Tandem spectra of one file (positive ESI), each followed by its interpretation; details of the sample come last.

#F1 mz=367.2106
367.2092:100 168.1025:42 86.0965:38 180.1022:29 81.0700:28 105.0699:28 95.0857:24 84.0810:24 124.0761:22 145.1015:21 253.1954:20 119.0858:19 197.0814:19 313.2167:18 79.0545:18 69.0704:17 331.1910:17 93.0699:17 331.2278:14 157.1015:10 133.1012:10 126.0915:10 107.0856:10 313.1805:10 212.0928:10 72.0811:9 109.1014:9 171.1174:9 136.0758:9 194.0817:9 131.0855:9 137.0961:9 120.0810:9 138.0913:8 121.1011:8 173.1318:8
Precursor loses 2 H2O to 331.1910, 3 H2O to 313.1805. By mass alone: 171.1174 C13H15+, 157.1015 C12H13+, 145.1015 C11H13+, 133.1012 C10H13+, 131.0855 C10H11+, 124.0761 C7H10NO+, 121.1011 C9H13+, 120.0810 C8H10N+, 119.0858 C9H11+, 109.1014 C8H13+, 107.0856 C8H11+, 105.0699 C8H9+, 95.0857 C7H11+, 93.0699 C7H9+, 86.0965 C5H12N+, 84.0810 C5H10N+, 81.0700 C6H9+, 79.0545 C6H7+, 72.0811 C4H10N+, 69.0704 C5H9+. Often a marker: 120.0810 (phenylalanine immonium), 86.0965 (leucine or isoleucine immonium), 84.0810 (lysine or pipecolate immonium); isomers are possible. Tentative formulas, best first: C21H27N4O2+ (score 0.20, explains 96%). Retention time: 3.2 min.

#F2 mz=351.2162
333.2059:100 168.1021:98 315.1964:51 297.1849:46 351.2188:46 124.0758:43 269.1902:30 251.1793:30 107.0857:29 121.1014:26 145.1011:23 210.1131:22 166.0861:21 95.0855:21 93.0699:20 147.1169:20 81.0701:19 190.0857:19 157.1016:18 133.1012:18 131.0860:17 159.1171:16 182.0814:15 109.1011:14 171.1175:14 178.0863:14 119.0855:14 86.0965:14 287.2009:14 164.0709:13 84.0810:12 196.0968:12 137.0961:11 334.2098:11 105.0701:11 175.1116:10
Precursor loses H2O to 333.2059, 2 H2O to 315.1964, 3 H2O to 297.1849, CH2O2 + H2O to 287.2009. By mass alone: 171.1175 C13H15+, 159.1171 C12H15+, 157.1016 C12H13+, 147.1169 C11H15+, 145.1011 C11H13+, 133.1012 C10H13+, 131.0860 C10H11+, 121.1014 C9H13+, 119.0855 C9H11+, 109.1011 C8H13+, 107.0857 C8H11+, 105.0701 C8H9+, 95.0855 C7H11+, 93.0699 C7H9+, 86.0965 C5H12N+, 84.0810 C5H10N+, 81.0701 C6H9+. Retention time: 3.3 min.

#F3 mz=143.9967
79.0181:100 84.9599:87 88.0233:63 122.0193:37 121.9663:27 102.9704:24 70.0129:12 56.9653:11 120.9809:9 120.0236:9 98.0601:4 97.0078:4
Reads as inorganic or metal-containing ion. A better scan would help confirm this. Retention time: 3.3 min.

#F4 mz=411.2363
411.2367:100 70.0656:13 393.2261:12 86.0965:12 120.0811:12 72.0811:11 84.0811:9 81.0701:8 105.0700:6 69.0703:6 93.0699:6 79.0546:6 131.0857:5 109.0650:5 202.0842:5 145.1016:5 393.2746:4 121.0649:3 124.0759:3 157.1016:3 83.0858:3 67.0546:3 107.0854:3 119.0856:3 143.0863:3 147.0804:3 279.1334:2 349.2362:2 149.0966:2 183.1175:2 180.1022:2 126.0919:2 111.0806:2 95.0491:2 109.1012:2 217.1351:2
Precursor loses H2O to 393.2261. By mass alone: 157.1016 C12H13+, 149.0966 C10H13O+, 145.1016 C11H13+, 143.0863 C11H11+, 131.0857 C10H11+, 126.0919 C7H12NO+, 120.0811 C8H10N+, 119.0856 C9H11+, 109.1012 C8H13+, 107.0854 C8H11+, 105.0700 C8H9+, 93.0699 C7H9+, 86.0965 C5H12N+, 84.0811 C5H10N+, 83.0858 C6H11+, 81.0701 C6H9+, 79.0546 C6H7+, 72.0811 C4H10N+, 70.0656 C4H8N+, 69.0703 C5H9+, 67.0546 C5H7+. Often a marker: 120.0811 (phenylalanine immonium), 86.0965 (leucine or isoleucine immonium), 84.0811 (lysine or pipecolate immonium); isomers are possible. Retention time: 3.3 min.

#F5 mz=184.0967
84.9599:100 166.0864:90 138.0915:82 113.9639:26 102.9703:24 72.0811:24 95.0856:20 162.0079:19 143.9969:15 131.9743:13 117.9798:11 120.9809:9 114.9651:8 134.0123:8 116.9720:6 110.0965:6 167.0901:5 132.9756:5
Ion C9H14NO3+, likely [M+H]+ of C9H13NO3; structure open. Retention time: 3.3 min.
Peak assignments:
72.0811 = C4H10N+ (C5H4O3 lost)
95.0856 = C7H11+ (C2H3NO3 lost)
110.0965 = C7H12N+ (C2H2O3 lost)
138.0915 = C8H12NO+ (CH2O2 lost)
166.0864 = C9H12NO2+ (H2O lost)

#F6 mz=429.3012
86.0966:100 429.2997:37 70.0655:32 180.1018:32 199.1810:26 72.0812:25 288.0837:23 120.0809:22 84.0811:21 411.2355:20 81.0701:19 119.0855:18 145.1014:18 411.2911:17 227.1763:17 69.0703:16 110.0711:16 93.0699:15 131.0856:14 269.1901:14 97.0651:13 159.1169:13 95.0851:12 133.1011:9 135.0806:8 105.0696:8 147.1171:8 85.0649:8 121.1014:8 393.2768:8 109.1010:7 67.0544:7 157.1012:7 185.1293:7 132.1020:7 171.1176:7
Precursor loses H2O to 411.2911. By mass alone: 171.1176 C13H15+, 159.1169 C12H15+, 157.1012 C12H13+, 147.1171 C11H15+, 145.1014 C11H13+, 133.1011 C10H13+, 131.0856 C10H11+, 121.1014 C9H13+, 120.0809 C8H10N+, 119.0855 C9H11+, 110.0711 C5H8N3+, 109.1010 C8H13+, 105.0696 C8H9+, 97.0651 C6H9O+, 95.0851 C7H11+, 93.0699 C7H9+, 86.0966 C5H12N+, 84.0811 C5H10N+, 81.0701 C6H9+, 72.0812 C4H10N+, 70.0655 C4H8N+, 69.0703 C5H9+, 67.0544 C5H7+. Often a marker: 120.0809 (phenylalanine immonium), 110.0711 (histidine immonium), 86.0966 (leucine or isoleucine immonium); isomers are possible. Tentative formulas, best first: C20H41N6O2S+ (score 0.12, explains 86%). Retention time: 3.3 min.

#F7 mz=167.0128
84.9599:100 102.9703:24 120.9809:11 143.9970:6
Reads as inorganic or metal-containing ion. Retention time: 3.3 min.

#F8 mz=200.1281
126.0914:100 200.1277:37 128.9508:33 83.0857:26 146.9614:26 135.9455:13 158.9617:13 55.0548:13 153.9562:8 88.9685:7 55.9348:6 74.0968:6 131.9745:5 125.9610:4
Ion C10H18NO3+, likely [M+H]+ of C10H17NO3; structure open. Retention time: 3.3 min.
Peak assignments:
55.0548 = C4H7+ (C6H11NO3 lost)
74.0968 = C4H12N+ (C6H6O3 lost)
83.0857 = C6H11+ (C4H7NO3 lost)
126.0914 = C7H12NO+ (C3H6O2 lost)
200.1277 = C10H18NO3+ precursor

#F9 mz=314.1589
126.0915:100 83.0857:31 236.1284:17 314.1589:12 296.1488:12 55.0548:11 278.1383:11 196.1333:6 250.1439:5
Best ion formula, uncertain: C15H24NO6+. A better scan would help confirm this. Retention time: 3.3 min.
Peak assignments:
55.0548 = C4H7+
83.0857 = C6H11+
126.0915 = C7H12NO+ (C8H12O5 lost)
196.1333 = C11H18NO2+ (C4H6O4 lost)
236.1284 = C13H18NO3+ (C2H6O3 lost)
250.1439 = C14H20NO3+ (CH2O2 + H2O lost)
278.1383 = C15H20NO4+ (2 H2O lost)
296.1488 = C15H22NO5+ (H2O lost)
314.1589 = C15H24NO6+ precursor

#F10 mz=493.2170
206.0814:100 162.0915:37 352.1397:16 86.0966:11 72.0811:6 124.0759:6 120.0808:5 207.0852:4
By mass alone: 120.0808 C8H10N+, 86.0966 C5H12N+, 72.0811 C4H10N+. Retention time: 3.3 min.

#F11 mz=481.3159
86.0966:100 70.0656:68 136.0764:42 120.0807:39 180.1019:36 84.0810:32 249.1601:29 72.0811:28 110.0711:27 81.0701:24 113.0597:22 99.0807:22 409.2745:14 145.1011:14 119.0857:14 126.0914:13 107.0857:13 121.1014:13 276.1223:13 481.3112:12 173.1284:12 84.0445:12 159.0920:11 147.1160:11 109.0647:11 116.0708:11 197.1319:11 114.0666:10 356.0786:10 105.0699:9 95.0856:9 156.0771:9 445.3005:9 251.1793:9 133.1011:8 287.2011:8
By mass alone: 159.0920 C10H11N2+, 145.1011 C11H13+, 136.0764 C8H10NO+, 133.1011 C10H13+, 121.1014 C9H13+, 120.0807 C8H10N+, 119.0857 C9H11+, 116.0708 C5H10NO2+, 110.0711 C5H8N3+, 107.0857 C8H11+, 105.0699 C8H9+, 95.0856 C7H11+, 86.0966 C5H12N+, 84.0810 C5H10N+, 84.0445 C4H6NO+, 81.0701 C6H9+, 72.0811 C4H10N+, 70.0656 C4H8N+. Often a marker: 136.0764 (tyrosine immonium), 120.0807 (phenylalanine immonium), 110.0711 (histidine immonium); isomers are possible. Retention time: 3.3 min.

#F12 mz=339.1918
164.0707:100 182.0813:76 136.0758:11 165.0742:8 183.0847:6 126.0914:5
Tentative formulas, best first: C17H27N2O5+ (score 0.61, explains 84%). Assuming C17H27N2O5+: fragment formulas: 182.0813 C9H12NO3+, 164.0707 C9H10NO2+, 136.0758 C8H10NO+, 126.0914 C7H12NO+. Retention time: 3.3 min.

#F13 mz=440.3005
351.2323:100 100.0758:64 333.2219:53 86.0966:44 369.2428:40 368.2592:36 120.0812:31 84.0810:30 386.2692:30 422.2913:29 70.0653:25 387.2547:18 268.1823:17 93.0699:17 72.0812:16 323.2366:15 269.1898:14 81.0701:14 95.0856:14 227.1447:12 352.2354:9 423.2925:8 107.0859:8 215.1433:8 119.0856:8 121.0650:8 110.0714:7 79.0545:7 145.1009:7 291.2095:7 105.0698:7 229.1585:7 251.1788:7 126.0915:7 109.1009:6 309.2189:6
Best ion formula, uncertain: C24H42NO6+. Retention time: 3.3 min.
Peak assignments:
79.0545 = C6H7+
81.0701 = C6H9+
93.0699 = C7H9+
95.0856 = C7H11+
105.0698 = C8H9+
107.0859 = C8H11+
109.1009 = C8H13+
119.0856 = C9H11+
121.0650 = C8H9O+
145.1009 = C11H13+
215.1433 = C15H19O+
229.1585 = C16H21O+
291.2095 = C22H27+ (C2H15NO6 lost)
323.2366 = C23H31O+ (CH11NO5 lost)
351.2323 = C24H31O2+ (H11NO4 lost)
368.2592 = C24H34NO2+ (H8O4 lost)
369.2428 = C24H33O3+ (H9NO3 lost)
386.2692 = C24H36NO3+ (3 H2O lost)
387.2547 = C24H35O4+ (2 H2O + NH3 lost)
422.2913 = C24H40NO5+ (H2O lost)

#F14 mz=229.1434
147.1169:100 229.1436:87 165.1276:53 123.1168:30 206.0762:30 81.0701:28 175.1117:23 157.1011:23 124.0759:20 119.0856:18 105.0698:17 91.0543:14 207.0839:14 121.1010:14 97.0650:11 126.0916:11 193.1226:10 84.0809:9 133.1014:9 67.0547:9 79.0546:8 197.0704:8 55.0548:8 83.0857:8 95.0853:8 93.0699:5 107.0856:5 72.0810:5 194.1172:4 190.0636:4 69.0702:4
Tentatively the lipid FA 12:2;O2 (C12H20O4, [M+H]+). Retention time: 3.3 min.
Peak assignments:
55.0548 = C4H7+ (C8H14O4 lost)
67.0547 = C5H7+ (C7H14O4 lost)
69.0702 = C5H9+ (C7H12O4 lost)
79.0546 = C6H7+ (C6H14O4 lost)
81.0701 = C6H9+ (C6H12O4 lost)
83.0857 = C6H11+ (C6H10O4 lost)
91.0543 = C7H7+ (C5H14O4 lost)
93.0699 = C7H9+ (C5H12O4 lost)
95.0853 = C7H11+ (C5H10O4 lost)
97.0650 = C6H9O+ (C6H12O3 lost)
105.0698 = C8H9+ (C4H12O4 lost)
107.0856 = C8H11+ (C4H10O4 lost)
119.0856 = C9H11+ (C3H10O4 lost)
121.1010 = C9H13+ (C3H8O4 lost)
123.1168 = C9H15+ (C3H6O4 lost)
133.1014 = C10H13+ (C2H8O4 lost)
147.1169 = C11H15+ (CH6O4 lost)
157.1011 = C12H13+ (H8O4 lost)
165.1276 = C11H17O+ (CH2O2 + H2O lost)
175.1117 = C12H15O+ (3 H2O lost)
193.1226 = C12H17O2+ (2 H2O lost)
229.1436 = C12H21O4+ precursor

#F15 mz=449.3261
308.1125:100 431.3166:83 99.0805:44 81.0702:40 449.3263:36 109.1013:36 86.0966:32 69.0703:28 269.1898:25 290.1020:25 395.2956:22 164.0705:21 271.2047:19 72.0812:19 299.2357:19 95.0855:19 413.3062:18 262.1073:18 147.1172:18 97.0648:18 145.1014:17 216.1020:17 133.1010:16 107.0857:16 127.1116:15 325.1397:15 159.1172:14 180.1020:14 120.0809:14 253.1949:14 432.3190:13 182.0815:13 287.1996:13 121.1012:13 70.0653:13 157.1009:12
Precursor loses H2O to 431.3166, 2 H2O to 413.3062, 3 H2O to 395.2956. By mass alone: 159.1172 C12H15+, 157.1009 C12H13+, 147.1172 C11H15+, 145.1014 C11H13+, 133.1010 C10H13+, 121.1012 C9H13+, 120.0809 C8H10N+, 109.1013 C8H13+, 107.0857 C8H11+, 95.0855 C7H11+, 86.0966 C5H12N+, 81.0702 C6H9+, 72.0812 C4H10N+, 70.0653 C4H8N+, 69.0703 C5H9+. Often a marker: 86.0966 (leucine or isoleucine immonium); isomers are possible. Retention time: 3.3 min.

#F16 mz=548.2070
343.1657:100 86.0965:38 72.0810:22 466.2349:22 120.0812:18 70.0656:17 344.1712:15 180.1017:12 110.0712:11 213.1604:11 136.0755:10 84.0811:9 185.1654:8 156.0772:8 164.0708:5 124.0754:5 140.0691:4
By mass alone: 120.0812 C8H10N+, 110.0712 C5H8N3+, 86.0965 C5H12N+, 84.0811 C5H10N+, 72.0810 C4H10N+, 70.0656 C4H8N+. Often a marker: 120.0812 (phenylalanine immonium), 86.0965 (leucine or isoleucine immonium), 70.0656 (proline immonium); isomers are possible. Tentative formulas, best first: C22H34N3O13+ (score 0.09, explains 88%). Retention time: 3.3 min.
